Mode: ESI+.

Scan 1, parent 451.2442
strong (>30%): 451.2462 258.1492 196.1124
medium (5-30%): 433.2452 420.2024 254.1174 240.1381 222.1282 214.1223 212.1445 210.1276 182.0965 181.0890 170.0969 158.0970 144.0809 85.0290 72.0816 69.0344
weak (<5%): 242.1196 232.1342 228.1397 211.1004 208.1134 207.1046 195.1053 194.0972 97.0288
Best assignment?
Precursor loses CH5N to 420.2024. Fragments with one fitting formula: 170.0969 C12H12N+, 158.0970 C11H12N+, 144.0809 C10H10N+, 97.0288 C5H5O2+, 85.0290 C4H5O2+. Formula candidates: C23H35N2O7+ (84% of fragment height). Collision energy 27.5.

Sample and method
Species named by the depositors: Selaginella moellendorffii
Acquired on: Q Exactive
Data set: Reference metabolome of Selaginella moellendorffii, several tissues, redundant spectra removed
